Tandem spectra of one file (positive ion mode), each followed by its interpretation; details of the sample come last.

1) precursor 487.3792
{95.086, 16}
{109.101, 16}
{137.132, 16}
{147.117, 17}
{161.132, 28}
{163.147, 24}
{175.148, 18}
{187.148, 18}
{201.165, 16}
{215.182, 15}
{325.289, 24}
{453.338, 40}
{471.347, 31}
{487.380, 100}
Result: The ion is C31H51O4+. It comes off at 10.3 min.
Peaks:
m/z 487.380 C31H51O4+ precursor
m/z 471.347 C30H47O4+ loss of CH4
m/z 325.289 C24H37+
m/z 187.148 C14H19+
m/z 175.148 C13H19+
m/z 163.147 C12H19+
m/z 161.132 C12H17+
m/z 147.117 C11H15+
m/z 137.132 C10H17+
m/z 109.101 C8H13+
m/z 95.086 C7H11+

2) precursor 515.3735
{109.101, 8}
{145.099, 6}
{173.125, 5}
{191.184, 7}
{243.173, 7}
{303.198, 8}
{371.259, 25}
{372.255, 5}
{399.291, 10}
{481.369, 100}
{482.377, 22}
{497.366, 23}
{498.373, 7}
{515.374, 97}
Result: Tentative composition C32H51O5+. A better scan would help confirm this. It comes off at 10.4 min.

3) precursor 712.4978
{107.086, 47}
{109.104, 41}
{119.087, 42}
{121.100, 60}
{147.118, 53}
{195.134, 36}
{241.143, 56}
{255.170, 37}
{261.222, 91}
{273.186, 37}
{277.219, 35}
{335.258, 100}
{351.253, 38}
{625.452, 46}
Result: Tentative composition C39H70NO10+. A better scan would help confirm this. It comes off at 10.4 min.

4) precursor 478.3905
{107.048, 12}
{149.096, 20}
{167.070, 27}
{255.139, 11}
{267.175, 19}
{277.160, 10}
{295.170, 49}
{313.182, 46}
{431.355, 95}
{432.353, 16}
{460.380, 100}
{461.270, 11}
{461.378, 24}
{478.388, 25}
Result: Tentative composition C29H52NO4+. It comes off at 10.5 min.

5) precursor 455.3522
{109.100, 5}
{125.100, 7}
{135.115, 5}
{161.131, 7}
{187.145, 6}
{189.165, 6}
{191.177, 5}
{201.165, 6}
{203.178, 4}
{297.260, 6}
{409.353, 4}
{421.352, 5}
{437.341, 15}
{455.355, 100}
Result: Losses from the precursor: H2O to 437.341. No confident formula. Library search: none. It comes off at 10.5 min.

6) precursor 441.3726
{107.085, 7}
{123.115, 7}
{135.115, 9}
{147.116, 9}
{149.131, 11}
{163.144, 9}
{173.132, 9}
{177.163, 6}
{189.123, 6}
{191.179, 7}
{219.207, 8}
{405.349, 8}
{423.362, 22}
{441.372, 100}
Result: The ion is C30H49O2+. A better scan would help confirm this. It comes off at 10.5 min.

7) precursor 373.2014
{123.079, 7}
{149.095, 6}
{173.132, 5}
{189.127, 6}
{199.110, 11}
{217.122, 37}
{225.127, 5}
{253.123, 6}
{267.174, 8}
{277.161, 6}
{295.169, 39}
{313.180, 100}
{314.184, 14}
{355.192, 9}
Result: C22H29O5+; most likely C22H28O5 as [M+H]+. No structure assigned. It comes off at 10.6 min.
Peaks:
m/z 313.180 C20H25O3+ loss of C2H4O2
m/z 295.169 C20H23O2+ loss of C2H6O3
m/z 267.174 C19H23O+
m/z 225.127 C16H17O+
m/z 217.122 C14H17O2+
m/z 189.127 C13H17O+
m/z 173.132 C13H17+
m/z 149.095 C10H13O+
m/z 123.079 C8H11O+

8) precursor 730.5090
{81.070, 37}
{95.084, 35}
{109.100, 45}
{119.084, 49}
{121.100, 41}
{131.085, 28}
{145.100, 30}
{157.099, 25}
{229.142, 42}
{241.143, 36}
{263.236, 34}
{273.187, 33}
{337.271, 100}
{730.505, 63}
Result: By mass alone: 145.100 C11H13+, 131.085 C10H11+, 81.070 C6H9+. No confident formula. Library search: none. It comes off at 10.6 min.

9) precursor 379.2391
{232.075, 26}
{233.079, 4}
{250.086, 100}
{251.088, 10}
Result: [M+NH4]+ of C24H27NO2; best candidate, uncertain: Octocrylene, CCCCC(CC)COC(=O)C(C#N)=C(c1ccccc1)c1ccccc1. It comes off at 10.7 min.
Peaks:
m/z 250.086 C16H12NO2+
Ranked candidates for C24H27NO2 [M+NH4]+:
Octocrylene, CCCCC(CC)COC(=O)C(C#N)=C(c1ccccc1)c1ccccc1, p=64%
something else, p=36%

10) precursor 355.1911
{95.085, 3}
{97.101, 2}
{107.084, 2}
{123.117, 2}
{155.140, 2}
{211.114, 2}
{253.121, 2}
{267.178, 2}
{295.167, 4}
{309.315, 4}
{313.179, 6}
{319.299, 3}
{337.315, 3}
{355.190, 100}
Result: Tentative composition C22H27O4+. It comes off at 10.7 min.

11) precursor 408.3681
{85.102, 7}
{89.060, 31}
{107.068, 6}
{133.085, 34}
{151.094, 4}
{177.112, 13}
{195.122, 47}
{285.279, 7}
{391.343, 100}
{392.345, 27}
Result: Tentatively 2-[2-[2-(2-tetradecoxyethoxy)ethoxy]ethoxy]ethanol, CCCCCCCCCCCCCCOCCOCCOCCOCCO or a related isomer (C22H46O5, [M+NH4]+). It comes off at 10.8 min.
Peaks:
m/z 391.343 C22H47O5+ loss of NH3
m/z 195.122 C8H19O5+
m/z 85.102 C6H13+
Ranked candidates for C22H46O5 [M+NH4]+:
2-[2-[2-(2-tetradecoxyethoxy)ethoxy]ethoxy]ethanol, CCCCCCCCCCCCCCOCCOCCOCCOCCO, p=61%
something else, p=39%

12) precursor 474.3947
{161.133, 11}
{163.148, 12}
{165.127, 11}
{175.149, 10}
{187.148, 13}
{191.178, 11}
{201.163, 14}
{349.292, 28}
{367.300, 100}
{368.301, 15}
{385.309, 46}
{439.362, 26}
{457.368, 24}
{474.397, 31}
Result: The ion is C30H52NO3+. A better scan would help confirm this. It comes off at 10.9 min.

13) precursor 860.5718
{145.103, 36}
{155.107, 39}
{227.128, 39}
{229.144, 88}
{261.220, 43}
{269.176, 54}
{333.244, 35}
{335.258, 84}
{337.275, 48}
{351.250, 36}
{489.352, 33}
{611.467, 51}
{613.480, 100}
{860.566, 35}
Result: By mass alone: 155.107 C9H15O2+. No confident formula. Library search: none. It comes off at 10.9 min.

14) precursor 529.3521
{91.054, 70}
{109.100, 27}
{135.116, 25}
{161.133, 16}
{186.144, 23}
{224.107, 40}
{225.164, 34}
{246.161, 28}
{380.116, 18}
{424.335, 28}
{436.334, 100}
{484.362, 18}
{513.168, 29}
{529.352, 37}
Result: By mass alone: 91.054 C7H7+. Possible markers: 91.054 (benzyl or tropylium). No confident formula. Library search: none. It comes off at 10.9 min.

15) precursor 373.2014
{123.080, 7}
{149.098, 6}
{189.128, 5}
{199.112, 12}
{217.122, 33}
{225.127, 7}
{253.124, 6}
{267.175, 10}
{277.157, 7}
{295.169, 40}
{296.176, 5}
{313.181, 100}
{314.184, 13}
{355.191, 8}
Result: C22H29O5+; most likely C22H28O5 as [M+H]+. No structure assigned. It comes off at 11.0 min.
Peaks:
m/z 355.191 C22H27O4+ loss of H2O
m/z 313.181 C20H25O3+ loss of C2H4O2
m/z 295.169 C20H23O2+ loss of C2H6O3
m/z 277.157 C20H21O+ loss of C2H8O4
m/z 225.127 C16H17O+
m/z 217.122 C14H17O2+
m/z 199.112 C14H15O+
m/z 189.128 C13H17O+
m/z 123.080 C8H11O+

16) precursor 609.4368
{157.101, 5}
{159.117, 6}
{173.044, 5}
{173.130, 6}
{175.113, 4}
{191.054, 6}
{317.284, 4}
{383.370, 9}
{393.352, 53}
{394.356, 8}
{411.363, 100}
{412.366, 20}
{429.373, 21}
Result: Tentative composition C35H61O8+. Another ion of the same compound would help confirm this. It comes off at 11.0 min.

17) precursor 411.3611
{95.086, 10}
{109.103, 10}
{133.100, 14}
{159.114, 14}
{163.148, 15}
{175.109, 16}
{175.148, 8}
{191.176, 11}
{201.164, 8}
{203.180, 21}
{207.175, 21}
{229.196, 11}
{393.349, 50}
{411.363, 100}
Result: Tentative composition C29H47O+. It comes off at 11.1 min.

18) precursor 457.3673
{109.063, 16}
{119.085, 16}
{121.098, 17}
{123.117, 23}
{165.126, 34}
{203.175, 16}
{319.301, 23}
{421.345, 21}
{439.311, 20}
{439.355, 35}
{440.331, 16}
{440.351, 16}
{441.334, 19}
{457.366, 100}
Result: The ion is C30H49O3+. It comes off at 11.1 min.

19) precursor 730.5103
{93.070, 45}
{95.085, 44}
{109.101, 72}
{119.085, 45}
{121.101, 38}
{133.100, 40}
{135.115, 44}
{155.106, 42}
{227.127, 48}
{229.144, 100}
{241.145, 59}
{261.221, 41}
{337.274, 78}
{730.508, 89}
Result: Tentative composition C39H72NO11+. The call may need more than this one scan. It comes off at 11.1 min.
Peaks:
m/z 730.508 C39H72NO11+ precursor
m/z 337.274 C21H37O3+
m/z 261.221 C18H29O+
m/z 241.145 C16H19NO+•
m/z 229.144 C12H21O4+
m/z 227.127 C12H19O4+
m/z 155.106 C9H15O2+
m/z 119.085 C9H11+
m/z 109.101 C8H13+
m/z 95.085 C7H11+
m/z 93.070 C7H9+

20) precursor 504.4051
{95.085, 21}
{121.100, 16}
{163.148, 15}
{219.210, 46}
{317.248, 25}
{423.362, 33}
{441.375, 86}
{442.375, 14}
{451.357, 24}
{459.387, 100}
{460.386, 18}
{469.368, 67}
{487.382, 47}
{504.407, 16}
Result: Losses from the precursor: H2O + NH3 to 469.368. By mass alone: 163.148 C12H19+, 95.085 C7H11+. No confident formula. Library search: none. It comes off at 11.2 min.

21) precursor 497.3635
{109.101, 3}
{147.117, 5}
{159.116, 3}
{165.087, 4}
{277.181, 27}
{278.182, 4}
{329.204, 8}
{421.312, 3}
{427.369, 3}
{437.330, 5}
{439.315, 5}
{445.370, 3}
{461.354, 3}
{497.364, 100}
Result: The ion is C32H49O4+. A better scan would help confirm this. It comes off at 11.2 min.

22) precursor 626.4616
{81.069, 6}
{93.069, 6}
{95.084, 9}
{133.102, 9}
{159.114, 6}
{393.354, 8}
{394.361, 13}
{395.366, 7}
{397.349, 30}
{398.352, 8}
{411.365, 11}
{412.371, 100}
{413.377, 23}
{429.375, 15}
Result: C35H64NO8+; most likely C35H60O8 as [M+NH4]+. No structure assigned. It comes off at 11.2 min.
Peaks:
m/z 412.371 C29H48O+•
m/z 93.069 C7H9+
m/z 81.069 C6H9+

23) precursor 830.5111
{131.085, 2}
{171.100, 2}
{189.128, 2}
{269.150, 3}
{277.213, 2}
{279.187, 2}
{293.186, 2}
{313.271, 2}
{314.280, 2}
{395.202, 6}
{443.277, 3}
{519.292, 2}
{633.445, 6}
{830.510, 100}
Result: By mass alone: 131.085 C10H11+. No confident formula. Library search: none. It comes off at 11.2 min.

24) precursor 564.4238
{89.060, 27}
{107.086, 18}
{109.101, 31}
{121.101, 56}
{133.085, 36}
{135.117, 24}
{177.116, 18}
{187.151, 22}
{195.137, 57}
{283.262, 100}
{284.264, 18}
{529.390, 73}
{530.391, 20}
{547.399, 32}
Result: C33H58NO6+; most likely C33H54O6 as [M+NH4]+. No structure assigned. A better scan would help confirm this. It comes off at 11.2 min.
Peaks:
m/z 547.399 C33H55O6+ loss of NH3
m/z 529.390 C33H53O5+ loss of H2O + NH3
m/z 283.262 C18H35O2+
m/z 195.137 C12H19O2+
m/z 135.117 C10H15+
m/z 109.101 C8H13+
m/z 107.086 C8H11+

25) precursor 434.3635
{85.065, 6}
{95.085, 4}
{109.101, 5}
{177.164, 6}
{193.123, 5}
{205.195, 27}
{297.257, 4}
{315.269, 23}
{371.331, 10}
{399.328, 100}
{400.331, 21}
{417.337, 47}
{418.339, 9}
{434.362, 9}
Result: Tentative composition C27H48NO3+. Another ion of the same compound would help confirm this. It comes off at 11.3 min.

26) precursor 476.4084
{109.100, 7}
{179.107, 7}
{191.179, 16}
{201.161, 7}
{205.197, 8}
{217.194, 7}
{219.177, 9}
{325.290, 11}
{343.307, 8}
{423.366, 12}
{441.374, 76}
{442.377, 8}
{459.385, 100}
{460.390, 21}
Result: The ion is C30H54NO3+. A better scan would help confirm this. It comes off at 11.3 min.

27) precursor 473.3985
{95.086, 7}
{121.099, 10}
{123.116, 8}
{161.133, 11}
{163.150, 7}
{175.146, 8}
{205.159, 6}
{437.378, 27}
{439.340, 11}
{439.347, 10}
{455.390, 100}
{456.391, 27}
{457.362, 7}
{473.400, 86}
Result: Tentative composition C31H53O3+. Another ion of the same compound would help confirm this. It comes off at 11.3 min.

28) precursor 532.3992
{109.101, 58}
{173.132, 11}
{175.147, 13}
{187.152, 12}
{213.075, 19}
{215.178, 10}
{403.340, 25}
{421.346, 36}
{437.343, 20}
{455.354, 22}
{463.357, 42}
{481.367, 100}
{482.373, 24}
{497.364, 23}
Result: C32H54NO5+; most likely C32H50O5 as [M+NH4]+. No structure assigned. It comes off at 11.4 min.

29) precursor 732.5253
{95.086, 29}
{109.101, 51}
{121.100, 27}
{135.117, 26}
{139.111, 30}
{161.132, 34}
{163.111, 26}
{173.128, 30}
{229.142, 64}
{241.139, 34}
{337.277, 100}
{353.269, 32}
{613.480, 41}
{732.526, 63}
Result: Tentative composition C39H74NO11+. It comes off at 11.5 min.
Peaks:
m/z 732.526 C39H74NO11+ precursor
m/z 353.269 C21H37O4+
m/z 337.277 C24H35N+•
m/z 229.142 C12H21O4+
m/z 163.111 C11H15O+
m/z 161.132 C12H17+
m/z 139.111 C9H15O+
m/z 135.117 C10H15+
m/z 109.101 C8H13+
m/z 95.086 C7H11+

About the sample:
Organism: Euphorbia segetalis
Instrument: Maxis II q-TOF
Preparation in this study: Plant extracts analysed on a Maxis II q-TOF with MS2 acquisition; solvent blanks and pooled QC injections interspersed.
Data set: Various plant parts
